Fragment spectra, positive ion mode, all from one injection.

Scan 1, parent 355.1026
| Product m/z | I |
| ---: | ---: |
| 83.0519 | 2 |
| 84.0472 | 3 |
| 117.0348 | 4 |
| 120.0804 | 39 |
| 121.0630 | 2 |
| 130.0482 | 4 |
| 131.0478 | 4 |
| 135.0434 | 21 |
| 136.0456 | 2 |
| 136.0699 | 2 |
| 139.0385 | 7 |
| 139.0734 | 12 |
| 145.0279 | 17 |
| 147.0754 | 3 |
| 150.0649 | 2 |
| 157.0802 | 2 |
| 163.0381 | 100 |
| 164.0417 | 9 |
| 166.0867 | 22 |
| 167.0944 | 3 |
Low-mass fragments fit 166.0867 C9H12NO2+, 120.0804 C8H10N+. Often a marker: 120.0804 (phenylalanine immonium); isomers are possible. Formula: undetermined. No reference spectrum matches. tR 0.5 min.

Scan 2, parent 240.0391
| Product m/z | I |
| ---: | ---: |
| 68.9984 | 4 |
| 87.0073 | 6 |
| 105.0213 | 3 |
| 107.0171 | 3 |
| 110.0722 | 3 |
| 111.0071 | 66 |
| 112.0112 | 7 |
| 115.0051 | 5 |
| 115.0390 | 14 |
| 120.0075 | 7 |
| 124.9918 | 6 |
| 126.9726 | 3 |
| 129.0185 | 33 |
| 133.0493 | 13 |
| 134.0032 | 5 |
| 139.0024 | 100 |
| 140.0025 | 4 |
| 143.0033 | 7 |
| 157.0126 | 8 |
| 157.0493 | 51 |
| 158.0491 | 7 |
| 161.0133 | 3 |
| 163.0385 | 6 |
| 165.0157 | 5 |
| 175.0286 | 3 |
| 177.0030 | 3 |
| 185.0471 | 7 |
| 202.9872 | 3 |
Low-mass fragments fit 129.0185 C5H5O4+, 111.0071 C5H3O3+, 87.0073 C3H3O3+. Formula: undetermined. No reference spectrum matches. tR 0.9 min.

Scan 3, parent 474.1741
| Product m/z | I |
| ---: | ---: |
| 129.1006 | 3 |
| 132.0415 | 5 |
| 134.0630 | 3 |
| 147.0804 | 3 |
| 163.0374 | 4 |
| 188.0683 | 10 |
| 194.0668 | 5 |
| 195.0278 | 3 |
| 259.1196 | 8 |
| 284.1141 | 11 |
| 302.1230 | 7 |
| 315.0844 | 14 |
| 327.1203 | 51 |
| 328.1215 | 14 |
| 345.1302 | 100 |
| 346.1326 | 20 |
Likely Folinic acid, Nc1nc(=O)c2c([nH]1)NCC(CNc1ccc(C(=O)NC(CCC(=O)O)C(=O)O)cc1)N2C=O (C20H23N7O7, [M+H]+). (p = 0.74). tR 1.0 min.
Ranked candidates for C20H23N7O7 [M+H]+: Folinic acid, Nc1nc(=O)c2c([nH]1)NCC(CNc1ccc(C(=O)NC(CCC(=O)O)C(=O)O)cc1)N2C=O: 0.74 | CN1C(=O)c2nc(N)nc(=O)n2CC1CNc1ccc(C(=O)NC(CCC(=O)O)C(=O)O)cc1: 0.05 | 10-Formyltetrahydrofolate, Nc1nc2c(c(=O)[nH]1)NC(CN(C=O)c1ccc(C(=O)NC(CCC(=O)O)C(=O)O)cc1)CN2: 0.03 | not listed: 0.18
Peaks: 188.0683 = C7H6N7+ | 194.0668 = C7H8N5O2+ (piece *C1CNc2[nH]c(N)nc(=O)c2N1C=O) | 284.1141 = C14H14N5O2+ | 345.1302 = C15H17N6O4+

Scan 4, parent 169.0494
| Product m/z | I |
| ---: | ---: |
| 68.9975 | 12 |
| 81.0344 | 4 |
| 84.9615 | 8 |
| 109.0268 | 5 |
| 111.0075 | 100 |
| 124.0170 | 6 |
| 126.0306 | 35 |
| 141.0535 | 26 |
[M+H]+ of C8H8O4; best candidate, uncertain: 2,6-Dimethoxyquinone, COC1=CC(=O)C=C(OC)C1=O. (p = 0.60). tR 1.8 min.
Ranked candidates for C8H8O4 [M+H]+: 2,6-Dimethoxyquinone, COC1=CC(=O)C=C(OC)C1=O: 0.60 | 2,5-Dimethoxy-1,4-benzoquinone, COC1=CC(=O)C(OC)=CC1=O: 0.14 | 4,5-dimethoxycyclohexa-3,5-diene-1,2-dione, COC1=CC(=O)C(=O)C=C1OC: 0.05 | 3,5-dimethoxycyclohexa-3,5-diene-1,2-dione, COC1=CC(=O)C(=O)C(OC)=C1: 0.04 | not listed: 0.17
Peaks: 68.9975 = C3HO2+ | 111.0075 = C5H3O3+ | 126.0306 = C6H6O3+• | 141.0535 = C7H9O3+

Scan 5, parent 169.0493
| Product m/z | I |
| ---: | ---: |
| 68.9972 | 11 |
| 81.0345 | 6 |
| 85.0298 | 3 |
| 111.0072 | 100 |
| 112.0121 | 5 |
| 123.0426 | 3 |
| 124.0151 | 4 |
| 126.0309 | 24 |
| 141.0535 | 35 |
[M+H]+ of C8H8O4; best candidate, uncertain: 2,6-Dimethoxyquinone, COC1=CC(=O)C=C(OC)C1=O. (p = 0.60). tR 1.9 min.
Ranked candidates for C8H8O4 [M+H]+: 2,6-Dimethoxyquinone, COC1=CC(=O)C=C(OC)C1=O: 0.60 | 2,5-Dimethoxy-1,4-benzoquinone, COC1=CC(=O)C(OC)=CC1=O: 0.14 | 4,5-dimethoxycyclohexa-3,5-diene-1,2-dione, COC1=CC(=O)C(=O)C=C1OC: 0.05 | 3,5-dimethoxycyclohexa-3,5-diene-1,2-dione, COC1=CC(=O)C(=O)C(OC)=C1: 0.04 | not listed: 0.17
Peaks: 68.9972 = C3HO2+ | 111.0072 = C5H3O3+ | 126.0309 = C6H6O3+• | 141.0535 = C7H9O3+

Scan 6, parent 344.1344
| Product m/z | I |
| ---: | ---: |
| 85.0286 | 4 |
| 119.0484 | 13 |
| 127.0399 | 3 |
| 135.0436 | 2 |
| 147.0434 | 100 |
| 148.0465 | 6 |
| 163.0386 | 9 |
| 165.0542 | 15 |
[M+NH4]+ of C15H18O8; a weak lead is Coumaroyl Hexoside, O=C(C=Cc1ccc(O)cc1)OC1OC(CO)C(O)C(O)C1O or something close to it. (p = 0.57). tR 2.0 min.
Ranked candidates for C15H18O8 [M+NH4]+: Coumaroyl Hexoside, O=C(C=Cc1ccc(O)cc1)OC1OC(CO)C(O)C(O)C1O: 0.57 | O=C(C=Cc1ccccc1O)OC1OC(CO)C(O)C(O)C1O: 0.05 | O=C(C=Cc1ccc(O)cc1)OCC1OC(O)C(O)C(O)C1O: 0.04 | O=C(O)C=Cc1ccc(OC2OC(CO)C(O)C(O)C2O)cc1: 0.04 | not listed: 0.30
Peaks: 119.0484 = C8H7O+ | 147.0434 = C9H7O2+ | 163.0386 = C9H7O3+ | 165.0542 = C9H9O3+

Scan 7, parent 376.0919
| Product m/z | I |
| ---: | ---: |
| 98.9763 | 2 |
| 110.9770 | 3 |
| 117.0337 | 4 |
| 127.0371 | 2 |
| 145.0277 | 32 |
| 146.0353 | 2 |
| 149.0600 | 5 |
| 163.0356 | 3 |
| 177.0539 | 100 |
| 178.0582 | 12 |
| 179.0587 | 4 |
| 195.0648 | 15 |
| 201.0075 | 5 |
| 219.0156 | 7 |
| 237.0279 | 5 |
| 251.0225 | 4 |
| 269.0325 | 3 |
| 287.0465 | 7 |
Formula: undetermined. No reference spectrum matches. tR 2.1 min.

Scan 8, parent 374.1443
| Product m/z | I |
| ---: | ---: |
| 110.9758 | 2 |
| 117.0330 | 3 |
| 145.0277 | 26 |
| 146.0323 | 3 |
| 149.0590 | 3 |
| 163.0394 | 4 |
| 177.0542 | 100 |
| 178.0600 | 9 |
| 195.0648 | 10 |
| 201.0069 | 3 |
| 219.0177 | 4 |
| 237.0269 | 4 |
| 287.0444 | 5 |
[M+NH4]+ of C16H20O9; a weak lead is COc1cc(C=CC(=O)O)ccc1OC1OC(CO)C(O)C(O)C1O or something close to it. (p = 0.52). tR 2.1 min.
Ranked candidates for C16H20O9 [M+NH4]+: COc1cc(C=CC(=O)O)ccc1OC1OC(CO)C(O)C(O)C1O: 0.35 | Feruloyl Hexoside, COc1cc(C=CC(=O)OC2OC(CO)C(O)C(O)C2O)ccc1O: 0.12 | not listed: 0.53
Peaks: 145.0277 = C9H5O2+ | 163.0394 = C9H7O3+ | 177.0542 = C10H9O3+ | 195.0648 = C10H11O4+

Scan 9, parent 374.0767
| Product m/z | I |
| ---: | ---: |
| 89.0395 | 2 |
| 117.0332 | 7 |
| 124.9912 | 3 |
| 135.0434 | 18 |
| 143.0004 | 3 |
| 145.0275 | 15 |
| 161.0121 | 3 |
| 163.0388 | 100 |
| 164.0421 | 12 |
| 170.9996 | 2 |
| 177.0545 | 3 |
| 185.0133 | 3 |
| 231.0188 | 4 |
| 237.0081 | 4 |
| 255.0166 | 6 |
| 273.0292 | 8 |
Formula: undetermined. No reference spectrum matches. tR 2.2 min.

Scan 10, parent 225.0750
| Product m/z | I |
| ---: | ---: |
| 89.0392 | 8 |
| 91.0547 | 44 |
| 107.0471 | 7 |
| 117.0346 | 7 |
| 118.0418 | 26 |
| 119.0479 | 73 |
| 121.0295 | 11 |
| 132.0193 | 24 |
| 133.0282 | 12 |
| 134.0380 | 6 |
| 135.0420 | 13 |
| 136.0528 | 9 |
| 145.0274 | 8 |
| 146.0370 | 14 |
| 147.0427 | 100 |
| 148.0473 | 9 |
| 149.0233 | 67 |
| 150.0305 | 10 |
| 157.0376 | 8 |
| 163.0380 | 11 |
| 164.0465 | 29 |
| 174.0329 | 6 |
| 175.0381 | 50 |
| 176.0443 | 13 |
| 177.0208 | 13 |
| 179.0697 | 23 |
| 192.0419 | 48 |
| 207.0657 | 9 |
Likely Sinapic acid, COc1cc(C=CC(=O)O)cc(OC)c1O or a close isomer (C11H12O5, [M+H]+). (p = 0.72). tR 2.9 min.
Ranked candidates for C11H12O5 [M+H]+: Sinapic acid, COc1cc(C=CC(=O)O)cc(OC)c1O: 0.48 | 3-(3-hydroxy-4,5-dimethoxyphenyl)prop-2-enoic acid, COc1cc(C=CC(=O)O)cc(O)c1OC: 0.08 | not listed: 0.44
Peaks: 89.0392 = C7H5+ | 91.0547 = C7H7+ | 118.0418 = C8H6O+• | 119.0479 = C8H7O+ | 133.0282 = C8H5O2+ | 145.0274 = C9H5O2+ | 147.0427 = C9H7O2+ | 149.0233 = C8H5O3+ | 150.0305 = C8H6O3+• | 163.0380 = C9H7O3+ | 164.0465 = C9H8O3+• | 175.0381 = C10H7O3+ | 179.0697 = C10H11O3+ | 192.0419 = C10H8O4+• | 207.0657 = C11H11O4+

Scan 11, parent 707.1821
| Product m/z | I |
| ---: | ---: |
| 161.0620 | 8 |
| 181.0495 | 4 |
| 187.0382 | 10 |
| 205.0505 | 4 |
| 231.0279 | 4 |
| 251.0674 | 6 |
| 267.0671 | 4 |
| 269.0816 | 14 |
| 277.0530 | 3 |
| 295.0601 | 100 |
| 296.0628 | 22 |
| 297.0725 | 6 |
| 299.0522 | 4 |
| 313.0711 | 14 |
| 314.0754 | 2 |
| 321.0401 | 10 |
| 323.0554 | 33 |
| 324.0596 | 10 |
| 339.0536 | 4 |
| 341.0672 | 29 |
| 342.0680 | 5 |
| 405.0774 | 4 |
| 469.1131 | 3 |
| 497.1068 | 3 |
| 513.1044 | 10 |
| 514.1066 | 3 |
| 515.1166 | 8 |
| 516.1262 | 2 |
[M+H]+ of C32H34O18; a weak lead is O=C(OC1CC(O)(C(=O)O)CC(O)C1O)C1=Cc2cc(O)c(O)cc2C(c2ccc(O)c(O)c2)C1C(=O)OC1CC(O)(C(=O)O)CC(O)C1O or something close to it. (p = 0.51). tR 3.3 min.
Ranked candidates for C32H34O18 [M+H]+: O=C(OC1CC(O)(C(=O)O)CC(O)C1O)C1=Cc2cc(O)c(O)cc2C(c2ccc(O)c(O)c2)C1C(=O)OC1CC(O)(C(=O)O)CC(O)C1O: 0.29 | O=C(C=Cc1cc(O)c2c(c1)C(c1ccc(O)c(O)c1)C(C(=O)OC1CC(O)(C(=O)O)CC(O)C1O)O2)OC1CC(O)(C(=O)O)CC(O)C1O: 0.04 | O=C(C=Cc1ccc(O)c2c1C(C(=O)OC1CC(O)(C(=O)O)CC(O)C1O)C(c1ccc(O)c(O)c1)O2)OC1CC(O)(C(=O)O)CC(O)C1O: 0.04 | O=C(C=Cc1cc(O)c2c(c1)C(C(=O)OC1CC(O)(C(=O)O)CC(O)C1O)C(c1ccc(O)c(O)c1)O2)OC1CC(O)(C(=O)O)CC(O)C1O: 0.03 | not listed: 0.60
Peaks: 187.0382 = C11H7O3+ | 231.0279 = C12H7O5+ | 269.0816 = C16H13O4+ | 295.0601 = C17H11O5+ | 313.0711 = C17H13O6+ | 323.0554 = C18H11O6+ | 339.0536 = C11H15O12+ | 515.1166 = C25H23O12+

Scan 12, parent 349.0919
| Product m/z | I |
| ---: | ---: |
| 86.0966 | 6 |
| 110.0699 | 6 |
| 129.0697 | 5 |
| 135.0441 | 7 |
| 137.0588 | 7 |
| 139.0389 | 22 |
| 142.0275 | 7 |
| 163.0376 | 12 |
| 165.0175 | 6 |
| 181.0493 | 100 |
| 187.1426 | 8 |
Tentative composition C17H17O8+. (p = 0.89). tR 3.4 min.
Ranked candidates for C17H16O8 [M+H]+: CC(=O)c1cc(Cc2cc(C(C)=O)c(O)c(O)c2O)c(O)c(O)c1O: 0.09 | 1,5-bis(2,4,6-trihydroxyphenyl)pentane-1,5-dione, O=C(CCCC(=O)c1c(O)cc(O)cc1O)c1c(O)cc(O)cc1O: 0.05 | not listed: 0.86
Peaks: 129.0697 = C10H9+ | 135.0441 = C8H7O2+ | 137.0588 = C8H9O2+ | 139.0389 = C7H7O3+ | 163.0376 = C9H7O3+ | 165.0175 = C8H5O4+ | 181.0493 = C9H9O4+

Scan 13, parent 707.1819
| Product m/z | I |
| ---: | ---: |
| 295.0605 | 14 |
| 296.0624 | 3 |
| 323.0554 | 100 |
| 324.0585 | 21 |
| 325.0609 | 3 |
Tentative composition C32H35O18+. (p = 0.80). tR 3.4 min.
Peaks: 295.0605 = C17H11O5+ | 323.0554 = C18H11O6+

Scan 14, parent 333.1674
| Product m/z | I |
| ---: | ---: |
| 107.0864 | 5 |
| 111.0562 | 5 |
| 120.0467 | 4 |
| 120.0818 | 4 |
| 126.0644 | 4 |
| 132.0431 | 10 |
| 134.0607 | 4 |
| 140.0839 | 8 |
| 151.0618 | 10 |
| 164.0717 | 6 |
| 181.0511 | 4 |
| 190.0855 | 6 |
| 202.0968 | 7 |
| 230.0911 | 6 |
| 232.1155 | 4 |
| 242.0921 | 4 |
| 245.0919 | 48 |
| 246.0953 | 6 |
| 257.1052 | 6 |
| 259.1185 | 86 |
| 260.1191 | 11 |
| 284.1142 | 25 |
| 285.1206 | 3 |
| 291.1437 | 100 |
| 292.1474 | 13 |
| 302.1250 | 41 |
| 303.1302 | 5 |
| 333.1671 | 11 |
C15H21N6O3+; most likely C15H20N6O3 as [M+H]+. No structure assigned. (p = 0.70). tR 3.7 min.
Peaks: 151.0618 = C6H7N4O+ | 190.0855 = C11H12NO2+ | 202.0968 = C11H12N3O+ | 230.0911 = C12H12N3O2+ | 245.0919 = C13H13N2O3+ | 259.1185 = C13H15N4O2+ | 284.1142 = C14H14N5O2+ | 291.1437 = C14H19N4O3+ | 302.1250 = C14H16N5O3+ | 333.1671 = precursor

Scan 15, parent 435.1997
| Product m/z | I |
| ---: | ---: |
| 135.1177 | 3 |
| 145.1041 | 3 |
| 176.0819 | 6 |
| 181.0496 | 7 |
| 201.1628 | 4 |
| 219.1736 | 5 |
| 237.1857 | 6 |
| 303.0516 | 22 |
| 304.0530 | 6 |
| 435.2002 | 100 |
Ion formula C21H32NaO8+; adduct and structure open. Another ion of the same compound would help confirm this. tR 3.9 min.

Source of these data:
Source given for the study: food metagenome
Acquired on: maXis
This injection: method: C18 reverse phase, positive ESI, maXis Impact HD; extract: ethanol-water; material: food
Title: GFOP - Food - Plate1-26;28
Accession: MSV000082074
